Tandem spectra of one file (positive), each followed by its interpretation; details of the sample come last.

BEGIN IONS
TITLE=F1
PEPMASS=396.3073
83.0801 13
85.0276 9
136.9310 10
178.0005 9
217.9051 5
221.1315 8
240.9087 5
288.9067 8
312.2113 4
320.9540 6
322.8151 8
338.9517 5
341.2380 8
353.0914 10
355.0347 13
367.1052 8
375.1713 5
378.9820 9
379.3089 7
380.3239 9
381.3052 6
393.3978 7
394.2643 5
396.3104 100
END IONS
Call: Ion formula probably C23H42NO4+. This scan alone may not settle the call. RT = 469 s

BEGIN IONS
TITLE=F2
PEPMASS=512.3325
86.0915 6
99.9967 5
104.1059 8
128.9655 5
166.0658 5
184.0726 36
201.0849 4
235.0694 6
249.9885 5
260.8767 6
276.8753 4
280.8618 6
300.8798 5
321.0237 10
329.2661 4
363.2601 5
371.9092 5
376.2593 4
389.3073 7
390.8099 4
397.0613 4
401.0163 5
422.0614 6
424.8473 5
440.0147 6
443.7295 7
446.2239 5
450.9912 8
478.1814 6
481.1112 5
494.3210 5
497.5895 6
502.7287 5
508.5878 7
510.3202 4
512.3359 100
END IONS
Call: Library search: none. No formula scored well. Precursor loses H2O to 494.3210. RT = 470 s

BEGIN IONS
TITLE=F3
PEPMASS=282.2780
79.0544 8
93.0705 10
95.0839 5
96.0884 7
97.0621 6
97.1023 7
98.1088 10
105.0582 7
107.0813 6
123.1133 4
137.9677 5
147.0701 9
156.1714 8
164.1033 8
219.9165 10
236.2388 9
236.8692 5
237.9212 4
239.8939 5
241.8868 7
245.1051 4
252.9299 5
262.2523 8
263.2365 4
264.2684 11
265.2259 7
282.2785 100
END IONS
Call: Ion formula probably C18H36NO+. RT = 472 s

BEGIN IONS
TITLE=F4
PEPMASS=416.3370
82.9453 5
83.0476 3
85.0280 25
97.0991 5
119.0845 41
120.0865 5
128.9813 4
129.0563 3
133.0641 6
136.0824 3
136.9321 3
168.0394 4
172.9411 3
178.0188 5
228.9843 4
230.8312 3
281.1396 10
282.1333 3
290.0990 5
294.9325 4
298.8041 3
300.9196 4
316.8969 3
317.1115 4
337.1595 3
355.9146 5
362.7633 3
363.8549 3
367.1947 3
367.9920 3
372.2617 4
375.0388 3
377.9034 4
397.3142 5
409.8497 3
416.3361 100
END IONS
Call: Tentatively the lipid CAR 16:0;O (C23H45NO5, [M+H]+). This scan alone may not settle the call. Estimated probability 0.61. RT = 475 s.
Assigned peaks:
  416.3361 = C23H46NO5+ (precursor)
  133.0641 = C9H9O+
  119.0845 = C9H11+
  85.0280 = C4H5O2+

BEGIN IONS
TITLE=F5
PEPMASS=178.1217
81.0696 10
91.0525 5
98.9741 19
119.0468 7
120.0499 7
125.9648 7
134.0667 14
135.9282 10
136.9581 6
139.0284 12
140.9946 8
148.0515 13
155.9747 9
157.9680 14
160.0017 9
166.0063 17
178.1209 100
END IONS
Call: Ion formula probably C11H16NO+. This scan alone may not settle the call. RT = 479 s

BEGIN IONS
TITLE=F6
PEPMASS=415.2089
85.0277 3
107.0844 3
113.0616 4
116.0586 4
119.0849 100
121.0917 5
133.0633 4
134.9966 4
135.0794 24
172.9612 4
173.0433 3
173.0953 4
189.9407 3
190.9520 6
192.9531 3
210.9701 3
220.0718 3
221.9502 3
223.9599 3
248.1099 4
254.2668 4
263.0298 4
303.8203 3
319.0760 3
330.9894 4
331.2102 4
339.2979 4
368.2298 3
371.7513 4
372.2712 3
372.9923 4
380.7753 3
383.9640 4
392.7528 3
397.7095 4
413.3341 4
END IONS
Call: Ion formula probably C22H32NaO6+. Estimated probability 0.55. RT = 480 s.
Assigned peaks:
  173.0953 = C12H13O+
  135.0794 = C9H11O+
  119.0849 = C9H11+

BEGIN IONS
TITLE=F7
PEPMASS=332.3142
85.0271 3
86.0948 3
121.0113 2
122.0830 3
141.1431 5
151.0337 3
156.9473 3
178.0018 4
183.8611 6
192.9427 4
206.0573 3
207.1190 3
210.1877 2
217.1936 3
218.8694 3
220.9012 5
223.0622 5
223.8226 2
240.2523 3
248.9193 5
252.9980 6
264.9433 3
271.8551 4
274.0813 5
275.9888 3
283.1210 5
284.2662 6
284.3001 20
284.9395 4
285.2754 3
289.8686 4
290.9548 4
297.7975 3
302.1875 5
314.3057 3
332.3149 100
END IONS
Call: Ion formula probably C19H42NO3+. This scan alone may not settle the call. RT = 484 s

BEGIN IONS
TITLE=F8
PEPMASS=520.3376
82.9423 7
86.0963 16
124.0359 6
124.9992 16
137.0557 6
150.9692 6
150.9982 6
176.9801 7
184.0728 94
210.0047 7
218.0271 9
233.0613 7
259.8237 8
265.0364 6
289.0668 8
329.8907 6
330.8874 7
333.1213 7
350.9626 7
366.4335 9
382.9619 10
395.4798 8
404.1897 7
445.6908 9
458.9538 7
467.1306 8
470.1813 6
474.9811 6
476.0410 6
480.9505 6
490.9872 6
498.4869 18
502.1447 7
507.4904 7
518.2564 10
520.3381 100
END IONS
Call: Likely formula C26H50NO7P ([M+H]+, ion C26H51NO7P+). Likely class: Glycerophospholipids. Estimated probability 0.71. RT = 485 s.
Assigned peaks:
  520.3381 = C26H51NO7P+ (precursor)
  184.0728 = C5H15NO4P+
  124.9992 = C2H6O4P+
  86.0963 = C5H12N+

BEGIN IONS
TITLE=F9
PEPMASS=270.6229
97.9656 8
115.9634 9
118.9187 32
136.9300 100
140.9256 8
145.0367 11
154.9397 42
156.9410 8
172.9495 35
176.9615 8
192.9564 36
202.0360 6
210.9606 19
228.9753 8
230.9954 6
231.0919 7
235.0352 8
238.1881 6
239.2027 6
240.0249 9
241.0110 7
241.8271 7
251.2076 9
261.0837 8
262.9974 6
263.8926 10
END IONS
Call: Reads as inorganic or metal-containing ion. Estimated probability 0.80. RT = 489 s

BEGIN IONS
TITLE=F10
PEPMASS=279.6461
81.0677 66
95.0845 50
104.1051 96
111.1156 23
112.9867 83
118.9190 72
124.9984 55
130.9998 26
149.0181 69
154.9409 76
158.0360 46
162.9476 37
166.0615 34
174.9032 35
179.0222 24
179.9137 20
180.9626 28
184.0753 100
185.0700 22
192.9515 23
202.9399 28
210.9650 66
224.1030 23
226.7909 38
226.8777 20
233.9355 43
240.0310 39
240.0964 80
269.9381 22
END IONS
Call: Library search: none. No formula scored well. RT = 491 s

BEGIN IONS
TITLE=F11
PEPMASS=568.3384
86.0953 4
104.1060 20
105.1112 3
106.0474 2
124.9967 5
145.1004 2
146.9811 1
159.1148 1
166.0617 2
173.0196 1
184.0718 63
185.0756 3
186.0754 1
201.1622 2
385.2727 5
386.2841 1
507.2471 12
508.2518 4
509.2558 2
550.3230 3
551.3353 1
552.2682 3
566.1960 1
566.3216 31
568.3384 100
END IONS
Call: Probably LPC 22:6, C30H50NO7P, as [M+H]+. Estimated probability 0.84. RT = 492 s.
Assigned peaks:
  568.3384 = C30H51NO7P+ (precursor)
  550.3230 = C30H49NO6P+ (H2O lost)
  385.2727 = C25H37O3+
  184.0718 = C5H15NO4P+
  104.1060 = C5H14NO+
  86.0953 = C5H12N+

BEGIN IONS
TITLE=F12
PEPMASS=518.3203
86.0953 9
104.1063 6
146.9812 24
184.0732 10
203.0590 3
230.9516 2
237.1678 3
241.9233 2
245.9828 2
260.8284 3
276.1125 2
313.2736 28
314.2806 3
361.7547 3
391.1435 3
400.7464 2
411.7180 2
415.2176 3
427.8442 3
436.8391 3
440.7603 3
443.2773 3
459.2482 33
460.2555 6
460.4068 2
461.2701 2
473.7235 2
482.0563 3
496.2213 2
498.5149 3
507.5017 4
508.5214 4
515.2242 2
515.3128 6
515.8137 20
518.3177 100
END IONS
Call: Probably LPC 16:0, C24H50NO7P, as [M+Na]+. Estimated probability 0.79. RT = 497 s.
Assigned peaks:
  518.3177 = C24H50NNaO7P+ (precursor)
  459.2482 = C21H41NaO7P+ (C3H9N lost)
  415.2176 = C19H37NaO6P+
  313.2736 = C19H37O3+
  146.9812 = C2H5NaO4P+
  104.1063 = C5H14NO+
  86.0953 = C5H12N+

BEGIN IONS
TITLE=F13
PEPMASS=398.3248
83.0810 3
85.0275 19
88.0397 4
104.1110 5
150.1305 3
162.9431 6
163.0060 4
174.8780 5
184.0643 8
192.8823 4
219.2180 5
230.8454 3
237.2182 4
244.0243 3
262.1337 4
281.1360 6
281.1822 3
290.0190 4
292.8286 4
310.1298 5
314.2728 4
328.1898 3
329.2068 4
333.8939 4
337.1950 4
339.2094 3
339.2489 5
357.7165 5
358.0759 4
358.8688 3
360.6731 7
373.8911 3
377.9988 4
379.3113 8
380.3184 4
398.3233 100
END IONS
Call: Ion formula probably C23H44NO4+. RT = 497 s

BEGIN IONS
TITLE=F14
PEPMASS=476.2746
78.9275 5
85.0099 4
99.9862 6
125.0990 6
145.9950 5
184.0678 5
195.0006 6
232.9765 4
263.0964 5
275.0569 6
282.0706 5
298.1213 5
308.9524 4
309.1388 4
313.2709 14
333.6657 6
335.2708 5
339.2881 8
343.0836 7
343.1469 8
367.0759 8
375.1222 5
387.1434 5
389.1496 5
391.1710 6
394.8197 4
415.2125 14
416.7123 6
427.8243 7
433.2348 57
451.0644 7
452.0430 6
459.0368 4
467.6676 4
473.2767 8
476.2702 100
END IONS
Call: Ion formula probably C21H44NNaO7P+. RT = 504 s

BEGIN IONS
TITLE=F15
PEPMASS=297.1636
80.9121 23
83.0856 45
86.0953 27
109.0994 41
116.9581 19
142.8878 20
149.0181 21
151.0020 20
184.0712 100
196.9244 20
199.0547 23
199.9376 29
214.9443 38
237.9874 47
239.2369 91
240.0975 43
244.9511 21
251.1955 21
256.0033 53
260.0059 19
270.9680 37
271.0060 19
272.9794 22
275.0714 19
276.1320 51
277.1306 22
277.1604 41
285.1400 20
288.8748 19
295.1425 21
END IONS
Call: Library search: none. No formula scored well. RT = 507 s

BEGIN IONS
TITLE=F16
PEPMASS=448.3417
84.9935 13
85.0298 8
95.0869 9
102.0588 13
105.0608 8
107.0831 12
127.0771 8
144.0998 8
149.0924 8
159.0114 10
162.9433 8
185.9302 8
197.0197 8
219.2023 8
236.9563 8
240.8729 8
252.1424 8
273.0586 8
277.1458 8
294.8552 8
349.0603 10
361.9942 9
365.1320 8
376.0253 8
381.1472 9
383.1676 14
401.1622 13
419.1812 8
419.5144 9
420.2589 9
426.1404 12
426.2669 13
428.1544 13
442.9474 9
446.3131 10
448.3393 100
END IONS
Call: Ion formula probably C27H46NO4+. This scan alone may not settle the call. RT = 511 s

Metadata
Source: Mus musculus
Instrument: Bruker impact HD (Q-TOF)
Run details: time: embryonic day 15.5
Study: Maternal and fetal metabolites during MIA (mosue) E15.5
